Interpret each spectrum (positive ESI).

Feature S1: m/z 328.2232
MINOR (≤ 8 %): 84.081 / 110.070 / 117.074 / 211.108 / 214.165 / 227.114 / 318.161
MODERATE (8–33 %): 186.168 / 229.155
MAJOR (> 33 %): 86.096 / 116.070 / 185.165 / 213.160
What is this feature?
Tentatively Ile-Val-Pro, CCC(C)C(N)C(=O)NC(C(=O)N1CCCC1C(=O)O)C(C)C or a related isomer (C16H29N3O4, [M+H]+). Likely class: Carboxylic acids and derivatives. Confidence 0.52. Elutes at 108 s.
Peak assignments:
229.155 C11H21N2O3+ loss of C5H9NO
213.160 C11H21N2O2+
185.165 C10H21N2O+
116.070 C5H10NO2+
110.070 C5H8N3+
86.096 C5H12N+
Possible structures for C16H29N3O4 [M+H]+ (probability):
Val-Leu-Pro, CC(C)CC(NC(=O)C(N)C(C)C)C(=O)N1CCCC1C(=O)O 0.29
Val-Ile-Pro, CCC(C)C(NC(=O)C(N)C(C)C)C(=O)N1CCCC1C(=O)O 0.14
Ile-Val-Pro, CCC(C)C(N)C(=O)NC(C(=O)N1CCCC1C(=O)O)C(C)C 0.06
Leu-Val-Pro, CC(C)CC(N)C(=O)NC(C(=O)N1CCCC1C(=O)O)C(C)C 0.05
not listed 0.46

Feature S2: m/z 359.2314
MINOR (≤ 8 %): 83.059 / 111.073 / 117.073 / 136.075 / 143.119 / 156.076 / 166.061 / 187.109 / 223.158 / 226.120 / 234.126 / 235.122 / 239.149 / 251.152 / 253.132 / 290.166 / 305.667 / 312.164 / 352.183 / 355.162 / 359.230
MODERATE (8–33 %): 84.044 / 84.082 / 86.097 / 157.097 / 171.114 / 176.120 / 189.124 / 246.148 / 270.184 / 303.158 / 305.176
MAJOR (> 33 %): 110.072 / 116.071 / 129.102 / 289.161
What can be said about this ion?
Fragments with one fitting formula: 116.071 C5H10NO2+, 86.097 C5H12N+, 84.082 C5H10N+, 84.044 C4H6NO+. Formula candidates: C21H31N2O3+, score 0.13. Elutes at 94 s.

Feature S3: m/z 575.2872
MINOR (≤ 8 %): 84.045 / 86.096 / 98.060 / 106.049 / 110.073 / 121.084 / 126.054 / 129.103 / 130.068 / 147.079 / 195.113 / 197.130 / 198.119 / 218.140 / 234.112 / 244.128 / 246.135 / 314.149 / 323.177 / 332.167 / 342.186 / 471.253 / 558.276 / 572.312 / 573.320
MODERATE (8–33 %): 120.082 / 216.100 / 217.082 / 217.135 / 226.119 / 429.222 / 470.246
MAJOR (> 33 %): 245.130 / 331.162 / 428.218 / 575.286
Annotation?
Likely NC(=O)CCC(NC(=O)C1CCCN1C(=O)C1CCCN1C(=O)C(N)Cc1ccccc1)C(=O)NC(CO)C(=O)O or a close isomer (C27H38N6O8, [M+H]+). Likely class: Polypeptides. Confidence 0.74. Elutes at 102 s.
Peak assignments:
575.286 C27H39N6O8+ precursor
471.253 C20H35N6O7+
470.246 C22H36N3O8+
428.218 C23H30N3O5+
314.149 C17H20N3O3+
244.128 C10H18N3O4+
234.112 C13H16NO3+
226.119 C10H16N3O3+
217.135 C13H17N2O+
197.130 C10H17N2O2+
195.113 C10H15N2O2+
147.079 C10H11O+
129.103 C6H13N2O+
126.054 C6H8NO2+
120.082 C8H10N+
106.049 C3H8NO3+
98.060 C5H8NO+
86.096 C5H12N+
84.045 C4H6NO+
Possible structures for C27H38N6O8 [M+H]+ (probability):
NC(=O)CCC(NC(=O)C1CCCN1C(=O)C1CCCN1C(=O)C(N)Cc1ccccc1)C(=O)NC(CO)C(=O)O 0.74
not listed 0.26

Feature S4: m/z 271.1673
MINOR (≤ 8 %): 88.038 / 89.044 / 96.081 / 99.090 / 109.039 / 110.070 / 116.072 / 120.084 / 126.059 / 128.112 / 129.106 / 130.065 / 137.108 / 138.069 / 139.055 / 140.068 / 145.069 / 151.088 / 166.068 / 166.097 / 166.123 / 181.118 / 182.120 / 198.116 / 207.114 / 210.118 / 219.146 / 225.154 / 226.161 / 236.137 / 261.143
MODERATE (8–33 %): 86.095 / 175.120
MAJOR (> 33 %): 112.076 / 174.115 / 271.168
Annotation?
Fragments with one fitting formula: 96.081 C6H10N+, 86.095 C5H12N+. Elutes at 91 s.

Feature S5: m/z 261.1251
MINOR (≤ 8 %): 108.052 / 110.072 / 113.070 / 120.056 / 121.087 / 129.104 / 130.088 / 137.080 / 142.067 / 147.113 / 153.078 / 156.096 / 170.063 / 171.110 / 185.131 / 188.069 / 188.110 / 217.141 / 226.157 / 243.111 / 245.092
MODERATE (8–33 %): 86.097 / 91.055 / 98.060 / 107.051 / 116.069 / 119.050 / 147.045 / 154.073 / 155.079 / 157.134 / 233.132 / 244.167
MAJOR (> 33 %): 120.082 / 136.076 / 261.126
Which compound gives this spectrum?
Neutral losses: C3H9NO2 to 170.063. Fragments with one fitting formula: 116.069 C5H10NO2+, 86.097 C5H12N+. Formula candidates: C11H21N2O3S+, score 0.09. Elutes at 105 s.

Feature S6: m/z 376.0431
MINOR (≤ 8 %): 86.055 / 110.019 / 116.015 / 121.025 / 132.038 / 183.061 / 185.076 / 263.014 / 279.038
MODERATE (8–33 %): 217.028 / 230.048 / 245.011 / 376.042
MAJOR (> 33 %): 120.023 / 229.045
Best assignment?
Formula candidates: C12H14N3O9S+, score 0.13. Elutes at 156 s.

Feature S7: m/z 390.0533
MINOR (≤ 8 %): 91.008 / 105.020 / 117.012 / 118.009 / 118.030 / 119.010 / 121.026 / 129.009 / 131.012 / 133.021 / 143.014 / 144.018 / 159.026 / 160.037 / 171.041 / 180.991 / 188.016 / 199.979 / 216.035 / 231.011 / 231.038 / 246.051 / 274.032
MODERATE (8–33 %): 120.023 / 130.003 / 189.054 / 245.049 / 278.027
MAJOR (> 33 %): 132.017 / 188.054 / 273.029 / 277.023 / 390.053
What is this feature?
Not annotated. Elutes at 180 s.

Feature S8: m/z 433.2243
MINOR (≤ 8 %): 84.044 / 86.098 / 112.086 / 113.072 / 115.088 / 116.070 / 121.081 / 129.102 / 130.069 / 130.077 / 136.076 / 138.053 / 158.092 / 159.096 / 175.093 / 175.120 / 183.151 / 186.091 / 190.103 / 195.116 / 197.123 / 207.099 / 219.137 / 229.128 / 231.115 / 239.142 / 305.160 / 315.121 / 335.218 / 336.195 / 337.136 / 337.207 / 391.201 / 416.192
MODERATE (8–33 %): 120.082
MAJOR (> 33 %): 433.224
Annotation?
Fragments with one fitting formula: 116.070 C5H10NO2+, 115.088 C5H11N2O+. Elutes at 104 s.

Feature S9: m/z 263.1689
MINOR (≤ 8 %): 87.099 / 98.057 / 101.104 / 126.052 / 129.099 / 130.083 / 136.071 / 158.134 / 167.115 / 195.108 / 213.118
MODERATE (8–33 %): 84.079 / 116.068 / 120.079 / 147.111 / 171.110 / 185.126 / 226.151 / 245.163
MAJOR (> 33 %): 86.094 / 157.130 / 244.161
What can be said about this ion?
Fragments with one fitting formula: 147.111 C6H15N2O2+, 84.079 C5H10N+. Elutes at 110 s.

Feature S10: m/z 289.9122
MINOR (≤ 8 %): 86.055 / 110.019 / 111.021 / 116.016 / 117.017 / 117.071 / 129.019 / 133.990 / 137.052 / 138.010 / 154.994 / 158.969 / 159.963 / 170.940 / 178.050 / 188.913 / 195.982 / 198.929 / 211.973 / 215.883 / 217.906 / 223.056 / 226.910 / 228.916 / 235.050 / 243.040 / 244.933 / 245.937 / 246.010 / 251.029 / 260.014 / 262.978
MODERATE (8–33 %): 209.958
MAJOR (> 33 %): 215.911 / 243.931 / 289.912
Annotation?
Likely inorganic or metal-containing ion. Confidence 0.80. Elutes at 190 s.

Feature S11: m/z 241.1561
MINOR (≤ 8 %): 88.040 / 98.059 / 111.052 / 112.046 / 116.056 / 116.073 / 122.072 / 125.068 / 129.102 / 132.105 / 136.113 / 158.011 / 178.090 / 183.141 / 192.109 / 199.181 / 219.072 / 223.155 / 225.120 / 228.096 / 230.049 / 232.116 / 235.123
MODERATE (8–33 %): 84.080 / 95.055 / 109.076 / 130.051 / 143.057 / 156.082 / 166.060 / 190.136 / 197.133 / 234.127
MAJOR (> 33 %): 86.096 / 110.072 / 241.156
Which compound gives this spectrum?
Composition C12H21N2O3+; not identified further. A better scan would help confirm this. Confidence 0.93. Elutes at 105 s.
Peak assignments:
241.156 C12H21N2O3+ precursor
136.113 C9H14N+
130.051 C5H8NO3+
129.102 C6H13N2O+
109.076 C6H9N2+
98.059 C5H8NO+
88.040 C3H6NO2+
86.096 C5H12N+
84.080 C5H10N+

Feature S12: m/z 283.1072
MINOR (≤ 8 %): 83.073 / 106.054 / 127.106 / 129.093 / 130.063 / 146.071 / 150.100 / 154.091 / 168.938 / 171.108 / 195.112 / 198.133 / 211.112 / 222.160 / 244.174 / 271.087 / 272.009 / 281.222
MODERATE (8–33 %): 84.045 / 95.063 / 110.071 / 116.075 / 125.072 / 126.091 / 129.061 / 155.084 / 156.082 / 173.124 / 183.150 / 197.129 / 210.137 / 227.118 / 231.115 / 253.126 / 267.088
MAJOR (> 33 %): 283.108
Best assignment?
Best ion formula, uncertain: C14H16N2NaO3+. This ion alone may not settle the call. Elutes at 95 s.

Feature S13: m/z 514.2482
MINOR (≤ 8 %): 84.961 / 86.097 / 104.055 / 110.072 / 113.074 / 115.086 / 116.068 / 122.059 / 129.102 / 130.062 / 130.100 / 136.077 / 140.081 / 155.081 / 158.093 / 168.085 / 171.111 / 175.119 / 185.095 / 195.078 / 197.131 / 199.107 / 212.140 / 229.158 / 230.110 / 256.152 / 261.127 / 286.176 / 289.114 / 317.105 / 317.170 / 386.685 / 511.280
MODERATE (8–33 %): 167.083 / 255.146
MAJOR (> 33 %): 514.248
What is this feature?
Likely formula C21H35N7O6S ([M+H]+, ion C21H36N7O6S+). A better scan would help confirm this. Confidence 0.77. Elutes at 100 s.
Peak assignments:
514.248 C21H36N7O6S+ precursor
317.105 C14H21O6S+
229.158 C16H21O+
199.107 C9H15N2O3+
197.131 C15H17+
185.095 C13H13O+
175.119 C6H15N4O2+
155.081 C7H11N2O2+
140.081 C6H10N3O+
130.062 C4H8N3O2+
129.102 C6H13N2O+
122.059 C7H8NO+
115.086 C5H11N2O+
110.072 C5H8N3+
86.097 C5H12N+

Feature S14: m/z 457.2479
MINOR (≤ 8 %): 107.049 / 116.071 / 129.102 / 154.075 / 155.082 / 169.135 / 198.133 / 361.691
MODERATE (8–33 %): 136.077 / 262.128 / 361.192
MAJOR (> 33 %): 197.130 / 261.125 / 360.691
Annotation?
Tentatively Mabetailiamide, CC(C)C1NC(=O)C2CCCN2C(=O)C(Cc2ccc(O)cc2)NC(=O)C2CCCN2C1=O or a related isomer (C24H32N4O5, [M+H]+). Likely class: Carboxylic acids and derivatives. Confidence 0.55. Elutes at 95 s.
Peak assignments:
361.192 C23H25N2O2+ loss of CH8N2O3
155.082 C7H11N2O2+
136.077 C8H10NO+
Possible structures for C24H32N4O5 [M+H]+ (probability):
Mabetailiamide, CC(C)C1NC(=O)C2CCCN2C(=O)C(Cc2ccc(O)cc2)NC(=O)C2CCCN2C1=O 0.55
not listed 0.45

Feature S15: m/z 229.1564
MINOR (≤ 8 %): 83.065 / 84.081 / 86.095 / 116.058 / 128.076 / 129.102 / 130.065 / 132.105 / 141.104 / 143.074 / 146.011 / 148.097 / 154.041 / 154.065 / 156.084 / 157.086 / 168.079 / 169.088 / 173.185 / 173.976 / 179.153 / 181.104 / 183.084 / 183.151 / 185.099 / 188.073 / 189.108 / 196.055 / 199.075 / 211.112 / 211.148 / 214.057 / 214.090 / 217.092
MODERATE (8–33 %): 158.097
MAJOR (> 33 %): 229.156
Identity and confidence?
Likely formula C11H20N2O3 ([M+H]+, ion C11H21N2O3+). A better scan would help confirm this. Confidence 0.76. Elutes at 105 s.
Peak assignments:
229.156 C11H21N2O3+ precursor
158.097 C11H12N+ loss of H9NO3
157.086 C8H13O3+ loss of C3H8N2
148.097 C6H14NO3+ loss of C5H7N
130.065 C9H8N+ loss of C2H13NO3
129.102 C6H13N2O+
86.095 C5H12N+
84.081 C5H10N+

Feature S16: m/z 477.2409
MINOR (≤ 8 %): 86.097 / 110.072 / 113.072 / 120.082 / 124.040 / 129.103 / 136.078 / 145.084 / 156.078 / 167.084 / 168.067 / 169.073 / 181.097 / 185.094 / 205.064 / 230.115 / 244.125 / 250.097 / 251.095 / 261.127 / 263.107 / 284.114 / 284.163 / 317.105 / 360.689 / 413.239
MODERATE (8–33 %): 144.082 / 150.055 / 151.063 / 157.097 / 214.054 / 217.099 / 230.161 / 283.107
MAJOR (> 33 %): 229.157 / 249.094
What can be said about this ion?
Likely formula C20H36N4O7S ([M+H]+, ion C20H37N4O7S+). Likely class: Polypeptides. A better scan would help confirm this. Confidence 0.86. Elutes at 92 s.
Peak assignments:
283.107 C8H19N4O5S+
214.054 C9H12NO3S+
157.097 C7H13N2O2+
150.055 C8H8NO2+
144.082 C10H10N+
129.103 C6H13N2O+
86.097 C5H12N+
Possible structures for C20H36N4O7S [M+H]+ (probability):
CCC(C)C(NC(=O)C1CCCN1C(=O)C(CCS(C)=O)NC(=O)C(N)C(C)O)C(=O)O (in silico) 0.07
CC(C)CC(NC(=O)C1CCCN1C(=O)C(CCS(C)=O)NC(=O)C(N)C(C)O)C(=O)O (in silico) 0.03
not listed 0.90

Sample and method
Study organism: Escherichia coli
Instrument: maXis 4G
Study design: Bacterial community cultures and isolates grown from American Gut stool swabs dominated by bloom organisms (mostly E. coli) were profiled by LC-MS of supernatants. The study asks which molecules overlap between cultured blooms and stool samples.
Extract: solid-phase extraction, methanol eluate
Medium: tryptic soy broth
Material: culture supernatant
Project: AMG Bloom Attack
Tags: bacteria, cultures, bloom
